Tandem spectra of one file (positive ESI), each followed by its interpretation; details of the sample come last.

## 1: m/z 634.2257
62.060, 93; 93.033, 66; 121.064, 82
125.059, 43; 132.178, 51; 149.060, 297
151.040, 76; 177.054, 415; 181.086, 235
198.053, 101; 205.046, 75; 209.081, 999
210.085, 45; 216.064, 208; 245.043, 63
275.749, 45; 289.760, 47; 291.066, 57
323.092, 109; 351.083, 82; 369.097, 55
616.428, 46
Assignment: Low-mass fragments fit 93.033 C6H5O+, 62.060 C2H8NO+. Formula candidates: C32H37NNaO11+, score 0.12. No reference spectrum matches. Retention time: 170 s.

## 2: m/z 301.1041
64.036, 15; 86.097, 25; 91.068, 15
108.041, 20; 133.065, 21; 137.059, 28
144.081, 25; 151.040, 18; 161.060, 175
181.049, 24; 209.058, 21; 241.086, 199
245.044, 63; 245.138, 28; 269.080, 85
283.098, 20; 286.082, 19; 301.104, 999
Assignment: Low-mass fragments fit 144.081 C10H10N+, 86.097 C5H12N+. No formula scored well. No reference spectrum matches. Retention time: 171 s.

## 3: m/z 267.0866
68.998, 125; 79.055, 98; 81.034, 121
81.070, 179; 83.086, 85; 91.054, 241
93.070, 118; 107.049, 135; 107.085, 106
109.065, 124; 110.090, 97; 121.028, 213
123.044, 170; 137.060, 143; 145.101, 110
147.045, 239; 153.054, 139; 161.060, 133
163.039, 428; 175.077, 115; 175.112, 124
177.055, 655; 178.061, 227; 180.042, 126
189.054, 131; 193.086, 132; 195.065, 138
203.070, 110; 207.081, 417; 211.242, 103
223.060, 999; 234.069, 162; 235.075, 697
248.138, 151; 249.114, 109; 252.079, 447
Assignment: Neutral losses: CH2O2 + H2O to 203.070, C2H2O3 to 193.086, C6H10O4 to 121.028, C6H8O6 to 91.054. Low-mass fragments fit 153.054 C8H9O3+, 137.060 C8H9O2+, 123.044 C7H7O2+, 109.065 C7H9O+, 107.085 C8H11+, 107.049 C7H7O+, 93.070 C7H9+, 91.054 C7H7+, 83.086 C6H11+, 81.070 C6H9+, 81.034 C5H5O+, 79.055 C6H7+. Possible markers: 91.054 (benzyl or tropylium). No formula scored well. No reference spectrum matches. Retention time: 173 s.

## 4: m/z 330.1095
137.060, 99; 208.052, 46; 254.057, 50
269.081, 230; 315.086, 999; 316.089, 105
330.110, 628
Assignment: Reads as metal adduct ion. Confidence 0.59. Retention time: 173 s.

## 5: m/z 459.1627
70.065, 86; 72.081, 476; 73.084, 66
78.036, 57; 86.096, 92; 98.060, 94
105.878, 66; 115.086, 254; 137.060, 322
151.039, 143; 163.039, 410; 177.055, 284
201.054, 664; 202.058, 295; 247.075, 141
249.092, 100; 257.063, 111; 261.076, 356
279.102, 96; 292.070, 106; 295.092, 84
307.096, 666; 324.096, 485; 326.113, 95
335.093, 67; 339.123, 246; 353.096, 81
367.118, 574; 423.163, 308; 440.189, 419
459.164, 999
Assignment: Low-mass fragments fit 137.060 C8H9O2+, 115.086 C5H11N2O+, 98.060 C5H8NO+, 86.096 C5H12N+, 72.081 C4H10N+, 70.065 C4H8N+. No formula scored well. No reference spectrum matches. Retention time: 174 s.

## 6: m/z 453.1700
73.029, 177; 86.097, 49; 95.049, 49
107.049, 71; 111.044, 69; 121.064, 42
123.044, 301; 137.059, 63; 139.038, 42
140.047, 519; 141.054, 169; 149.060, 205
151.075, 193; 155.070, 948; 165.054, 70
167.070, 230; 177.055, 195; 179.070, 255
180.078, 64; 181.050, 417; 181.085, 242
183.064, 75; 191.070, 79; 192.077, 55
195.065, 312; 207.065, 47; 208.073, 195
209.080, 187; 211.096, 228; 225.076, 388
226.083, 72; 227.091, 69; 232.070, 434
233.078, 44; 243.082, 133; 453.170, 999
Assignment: Low-mass fragments fit 167.070 C9H11O3+, 155.070 C8H11O3+, 123.044 C7H7O2+, 111.044 C6H7O2+, 107.049 C7H7O+, 95.049 C6H7O+, 86.097 C5H12N+, 73.029 C3H5O2+. No formula scored well. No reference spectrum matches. Retention time: 174 s.

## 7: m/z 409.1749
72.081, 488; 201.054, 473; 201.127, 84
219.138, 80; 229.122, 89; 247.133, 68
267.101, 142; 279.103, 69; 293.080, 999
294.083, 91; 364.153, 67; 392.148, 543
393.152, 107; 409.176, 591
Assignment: Likely formula C23H24N2O5 ([M+H]+, ion C23H25N2O5+). Confidence 0.84. Retention time: 175 s.
Peak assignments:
m/z 409.176 C23H25N2O5+ precursor
m/z 392.148 C23H22NO5+ (loss of NH3)
m/z 364.153 C22H22NO4+ (loss of CH3NO)
m/z 293.080 C18H13O4+
m/z 267.101 C17H15O3+
m/z 247.133 C15H19O3+
m/z 229.122 C15H17O2+
m/z 219.138 C14H19O2+
m/z 201.127 C14H17O+
m/z 201.054 C12H9O3+
m/z 72.081 C4H10N+

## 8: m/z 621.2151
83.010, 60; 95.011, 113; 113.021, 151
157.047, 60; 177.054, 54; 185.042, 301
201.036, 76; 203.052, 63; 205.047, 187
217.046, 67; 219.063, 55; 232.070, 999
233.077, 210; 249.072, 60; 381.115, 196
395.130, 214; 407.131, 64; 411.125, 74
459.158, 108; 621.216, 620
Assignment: Tentatively COc1cc(C(O)C(COC2OC(CO)C(O)C(O)C2O)Oc2c(OC)cc(C=CCO)cc2OC)cc(OC)c1O or a related isomer (C28H38O14, [M+Na]+). Confidence 0.52. Retention time: 176 s.
Candidates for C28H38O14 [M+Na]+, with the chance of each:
COc1cc(C(O)C(COC2OC(CO)C(O)C(O)C2O)Oc2c(OC)cc(C=CCO)cc2OC)cc(OC)c1O (0.12)
COc1cc(C(O)C(COC2C(O)OC(CO)C(O)C2O)Oc2c(OC)cc(C=CCO)cc2OC)cc(OC)c1O (0.04)
COc1cc(C(OC2OC(CO)C(O)C(O)C2O)C(CO)Oc2c(OC)cc(C=CCO)cc2OC)cc(OC)c1O (0.04)
none of these (0.80)
Peak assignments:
m/z 621.216 C28H38NaO14+ precursor
m/z 411.125 C17H24NaO10+
m/z 407.131 C18H24NaO9+
m/z 395.130 C17H24NaO9+
m/z 381.115 C16H22NaO9+
m/z 249.072 C11H14NaO5+
m/z 232.070 C11H13NaO4+•
m/z 219.063 C10H12NaO4+
m/z 217.046 C10H10NaO4+
m/z 205.047 C9H10NaO4+
m/z 203.052 C6H12NaO6+
m/z 201.036 C6H10NaO6+
m/z 185.042 C6H10NaO5+
m/z 177.054 C10H9O3+
m/z 157.047 C5H10NaO4+
m/z 113.021 C3H6NaO3+
m/z 95.011 C3H4NaO2+
m/z 83.010 C2H4NaO2+

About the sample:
Source given for the study: C57BL/6N
MS platform: Q Exactive
Method: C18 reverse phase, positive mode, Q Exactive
Material: rodent bedding
Time: necropsy
Extract: methanol-water (1:1)
Latitude and longitude as deposited: 42.06 N, 87.67 W
Study: ONR Primary - Stool
